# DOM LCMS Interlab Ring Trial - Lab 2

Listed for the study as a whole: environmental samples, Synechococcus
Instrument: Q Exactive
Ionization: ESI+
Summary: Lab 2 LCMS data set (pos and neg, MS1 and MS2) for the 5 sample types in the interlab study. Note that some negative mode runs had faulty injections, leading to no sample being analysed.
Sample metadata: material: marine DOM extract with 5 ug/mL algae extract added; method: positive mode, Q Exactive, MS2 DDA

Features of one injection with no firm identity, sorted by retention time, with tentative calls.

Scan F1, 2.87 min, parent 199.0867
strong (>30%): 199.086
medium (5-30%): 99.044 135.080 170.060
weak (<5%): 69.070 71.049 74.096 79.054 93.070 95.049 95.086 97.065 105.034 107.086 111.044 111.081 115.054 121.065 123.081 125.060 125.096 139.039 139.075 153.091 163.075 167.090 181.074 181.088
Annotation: Ion C12H11N2O+, likely [M+H]+ of C12H10N2O; structure open.

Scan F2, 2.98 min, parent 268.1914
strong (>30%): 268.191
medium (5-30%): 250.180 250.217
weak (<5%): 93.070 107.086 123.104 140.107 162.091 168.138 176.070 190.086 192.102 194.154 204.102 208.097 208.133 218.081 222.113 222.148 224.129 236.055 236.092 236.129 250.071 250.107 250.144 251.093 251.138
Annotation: The ion is C15H26NO3+.

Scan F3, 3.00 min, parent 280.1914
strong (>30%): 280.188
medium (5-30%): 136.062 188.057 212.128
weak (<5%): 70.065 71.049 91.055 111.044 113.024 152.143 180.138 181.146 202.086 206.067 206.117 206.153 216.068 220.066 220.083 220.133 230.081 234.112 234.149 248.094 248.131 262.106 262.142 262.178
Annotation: Losses from the precursor: C5H8 to 212.128. Fragments with one fitting formula: 152.143 C10H18N+, 113.024 C5H5O3+, 111.044 C6H7O2+, 91.055 C7H7+, 71.049 C4H7O+, 70.065 C4H8N+.

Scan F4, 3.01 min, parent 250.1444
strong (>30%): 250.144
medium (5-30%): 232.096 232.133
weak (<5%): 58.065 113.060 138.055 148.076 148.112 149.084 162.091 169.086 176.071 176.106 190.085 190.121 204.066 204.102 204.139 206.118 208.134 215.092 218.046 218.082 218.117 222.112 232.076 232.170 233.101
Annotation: The ion is C14H20NO3+.
Peak formulas, by exact mass: 250.144 precursor; 232.133 C14H18NO2+ (loss of H2O); 222.112 C12H16NO3+ (loss of C2H4); 218.117 C13H16NO2+ (loss of CH4O); 208.134 C12H18NO2+ (loss of C2H2O); 206.118 C12H16NO2+ (loss of C2H4O); 204.139 C13H18NO+ (loss of CH2O2); 204.102 C12H14NO2+ (loss of C2H6O); 176.106 C11H14NO+ (loss of C3H6O2); 176.071 C10H10NO2+ (loss of C4H10O); 169.086 C9H13O3+ (loss of C5H7N); 162.091 C10H12NO+ (loss of C4H8O2); 149.084 C9H11NO+•; 148.112 C10H14N+; 148.076 C9H10NO+; 138.055 C7H8NO2+; 113.060 C6H9O2+; 58.065 C3H8N+

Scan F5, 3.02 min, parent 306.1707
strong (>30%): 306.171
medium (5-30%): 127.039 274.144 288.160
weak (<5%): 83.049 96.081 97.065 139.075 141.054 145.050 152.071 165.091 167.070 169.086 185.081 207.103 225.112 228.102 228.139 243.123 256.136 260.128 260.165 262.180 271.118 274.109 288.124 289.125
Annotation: [M+H]+ of C17H23NO4; best candidate, uncertain: COC1CC=C2CCN3CCCC4(O)COC(=O)C=C4C23C1.
Peak formulas, by exact mass: 306.171 precursor; 288.160 C17H22NO3+ (loss of H2O); 274.144 C16H20NO3+ (loss of CH4O); 262.180 C16H24NO2+ (loss of CO2); 260.165 C16H22NO2+ (loss of CH2O2); 260.128 C15H18NO3+ (loss of C2H6O); 228.139 C15H18NO+ (loss of C2H6O3); 228.102 C14H14NO2+ (loss of C3H10O2); 225.112 C12H17O4+ (loss of C5H7N); 207.103 C12H15O3+ (loss of C5H9NO); 185.081 C9H13O4+; 169.086 C9H13O3+; 167.070 C9H11O3+; 165.091 C10H13O2+; 152.071 C8H10NO2+; 145.050 C6H9O4+; 141.054 C7H9O3+; 139.075 C8H11O2+; 127.039 C6H7O3+; 97.065 C6H9O+; 96.081 C6H10N+; 83.049 C5H7O+
Chance of each structure for C17H23NO4 [M+H]+: COC1CC=C2CCN3CCCC4(O)COC(=O)C=C4C23C1 0.61; COC1CC=C2CCN3CCCC4(CO)OC(=O)C=C4C23C1 0.12; something else 0.27

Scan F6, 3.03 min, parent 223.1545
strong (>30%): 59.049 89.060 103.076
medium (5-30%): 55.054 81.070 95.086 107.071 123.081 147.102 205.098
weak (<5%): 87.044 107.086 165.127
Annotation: [M+H]+ of C10H22O5; probably Tetraglyme, COCCOCCOCCOCCOC or a near isomer. Likely class: Organooxygen compounds.
Peak formulas, by exact mass: 147.102 C7H15O3+ (loss of C3H8O2); 107.086 C8H11+; 107.071 C4H11O3+; 103.076 C5H11O2+; 95.086 C7H11+; 89.060 C4H9O2+; 87.044 C4H7O2+; 81.070 C6H9+; 59.049 C3H7O+; 55.054 C4H7+
Chance of each structure for C10H22O5 [M+H]+: Tetraglyme, COCCOCCOCCOCCOC 0.38; CC(O)COC(C)COCCOCCO (in silico) 0.04; something else 0.58

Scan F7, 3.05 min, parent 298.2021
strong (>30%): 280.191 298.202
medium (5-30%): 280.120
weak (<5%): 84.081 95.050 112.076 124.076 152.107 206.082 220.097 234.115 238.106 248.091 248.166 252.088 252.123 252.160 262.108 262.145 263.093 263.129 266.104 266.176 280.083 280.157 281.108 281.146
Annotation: Ion C16H28NO4+, likely [M+H]+ of C16H27NO4; structure open.
Peak formulas, by exact mass: 298.202 precursor; 280.191 C16H26NO3+ (loss of H2O); 266.176 C15H24NO3+ (loss of CH4O); 252.160 C14H22NO3+ (loss of C2H6O); 248.166 C15H22NO2+ (loss of CH6O2); 152.107 C9H14NO+; 124.076 C7H10NO+; 112.076 C6H10NO+; 95.050 C6H7O+; 84.081 C5H10N+

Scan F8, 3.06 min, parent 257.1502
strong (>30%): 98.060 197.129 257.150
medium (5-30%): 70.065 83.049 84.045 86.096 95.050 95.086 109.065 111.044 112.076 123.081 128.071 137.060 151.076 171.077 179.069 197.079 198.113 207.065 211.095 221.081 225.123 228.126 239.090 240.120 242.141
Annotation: Ion formula probably C12H21N2O4+. Likely class: Carboxylic acids and derivatives. A better scan would help confirm this.
Peak formulas, by exact mass: 257.150 precursor; 225.123 C11H17N2O3+ (loss of CH4O); 198.113 C10H16NO3+ (loss of C2H5NO); 197.129 C10H17N2O2+ (loss of C2H4O2); 171.077 C7H11N2O3+ (loss of C5H10O); 151.076 C9H11O2+; 137.060 C8H9O2+; 128.071 C6H10NO2+; 112.076 C6H10NO+; 111.044 C6H7O2+; 109.065 C7H9O+; 98.060 C5H8NO+; 95.086 C7H11+; 95.050 C6H7O+; 86.096 C5H12N+; 84.045 C4H6NO+; 83.049 C5H7O+; 70.065 C4H8N+

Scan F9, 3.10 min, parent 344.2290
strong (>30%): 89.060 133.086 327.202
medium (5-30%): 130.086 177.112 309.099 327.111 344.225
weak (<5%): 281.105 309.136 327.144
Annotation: [M+NH4]+ of C14H30O8; probably heptaethylene glycol, OCCOCCOCCOCCOCCOCCOCCO or a near isomer.
Peak formulas, by exact mass: 344.225 precursor; 327.202 C14H31O8+ (loss of NH3); 177.112 C8H17O4+; 133.086 C6H13O3+; 89.060 C4H9O2+
Chance of each structure for C14H30O8 [M+NH4]+: heptaethylene glycol, OCCOCCOCCOCCOCCOCCOCCO 0.14; something else 0.86

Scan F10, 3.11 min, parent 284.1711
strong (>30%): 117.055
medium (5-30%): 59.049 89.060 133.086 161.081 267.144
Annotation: [M+NH4]+ of C11H22O7; best candidate, uncertain: COC(=O)COCCOCCOCCOCCO. Likely class: Carboxylic acids and derivatives.
Peak formulas, by exact mass: 267.144 C11H23O7+ (loss of NH3); 133.086 C6H13O3+; 117.055 C5H9O3+; 89.060 C4H9O2+; 59.049 C3H7O+
Chance of each structure for C11H22O7 [M+NH4]+: COC(=O)COCCOCCOCCOCCO 0.69; something else 0.31

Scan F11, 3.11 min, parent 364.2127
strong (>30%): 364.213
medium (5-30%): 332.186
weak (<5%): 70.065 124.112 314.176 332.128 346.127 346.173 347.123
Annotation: Ion C20H30NO5+, likely [M+H]+ of C20H29NO5; structure open.
Peak formulas, by exact mass: 364.213 precursor; 332.186 C19H26NO4+ (loss of CH4O); 314.176 C19H24NO3+ (loss of CH6O2); 124.112 C8H14N+; 70.065 C4H8N+

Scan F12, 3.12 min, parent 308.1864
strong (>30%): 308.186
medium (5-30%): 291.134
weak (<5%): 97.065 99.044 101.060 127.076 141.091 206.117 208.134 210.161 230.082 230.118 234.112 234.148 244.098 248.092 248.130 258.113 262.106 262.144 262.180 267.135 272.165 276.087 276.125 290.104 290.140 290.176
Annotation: Ion formula probably C17H26NO4+.
Peak formulas, by exact mass: 308.186 precursor; 290.176 C17H24NO3+ (loss of H2O); 272.165 C17H22NO2+ (loss of 2 H2O); 262.180 C16H24NO2+ (loss of CH2O2); 262.144 C15H20NO3+ (loss of C2H6O); 234.112 C13H16NO3+ (loss of C4H10O); 230.118 C14H16NO2+ (loss of C3H10O2); 208.134 C12H18NO2+; 206.117 C12H16NO2+; 141.091 C8H13O2+; 127.076 C7H11O2+; 101.060 C5H9O2+; 99.044 C5H7O2+; 97.065 C6H9O+

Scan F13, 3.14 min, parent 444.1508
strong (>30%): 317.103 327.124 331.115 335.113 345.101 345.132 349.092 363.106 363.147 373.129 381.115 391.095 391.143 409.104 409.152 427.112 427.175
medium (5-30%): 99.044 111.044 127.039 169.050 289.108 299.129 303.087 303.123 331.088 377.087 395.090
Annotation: Fragments with one fitting formula: 169.050 C8H9O4+, 127.039 C6H7O3+, 111.044 C6H7O2+, 99.044 C5H7O2+.

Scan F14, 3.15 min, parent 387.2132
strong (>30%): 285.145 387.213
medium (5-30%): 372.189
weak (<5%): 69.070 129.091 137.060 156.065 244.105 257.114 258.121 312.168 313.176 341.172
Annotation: Fragments with one fitting formula: 156.065 C7H10NO3+, 129.091 C7H13O2+. Ranked ion formulas (unconfirmed): C18H31N2O7+ (88% of fragment height).

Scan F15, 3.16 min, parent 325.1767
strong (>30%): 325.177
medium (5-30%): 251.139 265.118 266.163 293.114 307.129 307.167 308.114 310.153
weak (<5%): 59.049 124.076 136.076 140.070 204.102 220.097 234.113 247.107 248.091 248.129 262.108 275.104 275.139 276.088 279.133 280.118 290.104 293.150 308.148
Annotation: Likely calcium adduct ion: CaC10H29N4O5+.
